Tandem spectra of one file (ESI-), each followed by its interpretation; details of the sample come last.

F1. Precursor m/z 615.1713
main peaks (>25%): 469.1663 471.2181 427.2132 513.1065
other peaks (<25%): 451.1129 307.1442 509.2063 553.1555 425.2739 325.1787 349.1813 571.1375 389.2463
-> The ion is C30H31O14-. This scan alone may not settle the call. Observed at 56.8 min. Collision energy 35.

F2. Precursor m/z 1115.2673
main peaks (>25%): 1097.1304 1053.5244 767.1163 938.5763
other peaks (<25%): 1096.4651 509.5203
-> Tentative composition C54H51O26-. This ion alone may not settle the call. Some main peaks are unassigned, so the spectrum may be mixed. Observed at 56.8 min. Collision energy 35.

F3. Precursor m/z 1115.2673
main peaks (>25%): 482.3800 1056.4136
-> Tentative composition C54H51O26-. This ion alone may not settle the call. Observed at 56.8 min. Collision energy 35.

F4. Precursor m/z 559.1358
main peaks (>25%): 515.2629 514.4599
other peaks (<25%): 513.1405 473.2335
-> Tentative composition C27H25O13-. The selected precursor is its M+2 isotope peak. Observed at 57.0 min. Collision energy 35.

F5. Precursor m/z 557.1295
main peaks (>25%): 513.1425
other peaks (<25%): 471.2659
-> C27H25O13-; most likely C27H26O13 as [M-H]-. No structure assigned. This scan alone may not settle the call. Observed at 57.1 min. Collision energy 35.

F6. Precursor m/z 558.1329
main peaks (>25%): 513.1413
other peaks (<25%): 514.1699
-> Tentative composition C27H25O13-. The selected precursor is its M+1 isotope peak. Observed at 57.1 min. Collision energy 35.

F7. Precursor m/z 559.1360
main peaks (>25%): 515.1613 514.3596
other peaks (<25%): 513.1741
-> Tentative composition C27H25O13-. The selected precursor is its M+2 isotope peak. Observed at 57.3 min. Collision energy 35.

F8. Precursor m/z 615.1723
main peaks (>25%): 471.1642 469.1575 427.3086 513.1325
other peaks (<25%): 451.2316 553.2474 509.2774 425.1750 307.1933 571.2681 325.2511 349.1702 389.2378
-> The ion is C30H31O14-. This scan alone may not settle the call. Observed at 57.4 min. Collision energy 35.

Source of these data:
Listed for the study as a whole: Petroselinum crispum, blank sample
Instrument: LTQ-FT (Thermo Fisher Scientific)
Run details: tissue: shoot; organism: Petroselinum crispum; cultivar: Paramount; treatment: greenhouse grown, 34S labeled
Title: LC-MS analysis of parsley
Repository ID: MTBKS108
